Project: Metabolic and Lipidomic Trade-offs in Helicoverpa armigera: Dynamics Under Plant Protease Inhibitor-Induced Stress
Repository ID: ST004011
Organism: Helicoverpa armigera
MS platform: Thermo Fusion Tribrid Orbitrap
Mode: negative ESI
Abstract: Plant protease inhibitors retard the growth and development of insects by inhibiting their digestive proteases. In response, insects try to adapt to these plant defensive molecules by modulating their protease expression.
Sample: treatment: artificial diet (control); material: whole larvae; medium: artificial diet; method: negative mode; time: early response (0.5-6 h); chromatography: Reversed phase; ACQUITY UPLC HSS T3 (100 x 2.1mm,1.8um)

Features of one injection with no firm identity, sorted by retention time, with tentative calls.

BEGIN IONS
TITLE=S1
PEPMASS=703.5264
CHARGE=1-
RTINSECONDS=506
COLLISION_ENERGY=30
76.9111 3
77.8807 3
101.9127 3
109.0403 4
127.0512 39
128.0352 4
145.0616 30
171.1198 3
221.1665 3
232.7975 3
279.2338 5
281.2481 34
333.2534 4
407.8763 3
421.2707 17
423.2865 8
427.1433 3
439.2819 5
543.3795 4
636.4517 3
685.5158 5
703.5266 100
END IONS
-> Best ion formula, uncertain: C41H71N2O7-.
Fragment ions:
  109.0403 C5H5N2O-
  127.0512 C5H7N2O2-
  128.0352 C5H6NO3-
  145.0616 C5H9N2O3-
  221.1665 C13H21N2O-
  279.2338 C18H31O2-
  281.2481 C18H33O2-
  333.2534 C20H33N2O2-
  421.2707 C23H37N2O5-
  423.2865 C23H39N2O5-
  439.2819 C23H39N2O6-
  543.3795 C32H51N2O5-
  685.5158 C41H69N2O6- (loss of H2O)
  703.5266 C41H71N2O7- (precursor)

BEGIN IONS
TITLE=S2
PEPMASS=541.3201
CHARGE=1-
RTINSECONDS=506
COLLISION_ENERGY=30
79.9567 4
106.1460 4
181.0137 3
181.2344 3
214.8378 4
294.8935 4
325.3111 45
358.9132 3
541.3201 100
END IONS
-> Formula candidates: C29H49O7S- 0.18.

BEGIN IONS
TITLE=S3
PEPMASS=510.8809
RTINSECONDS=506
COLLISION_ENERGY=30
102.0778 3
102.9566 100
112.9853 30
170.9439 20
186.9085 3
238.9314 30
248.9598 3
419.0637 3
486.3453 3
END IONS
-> Likely inorganic or metal-containing ion.
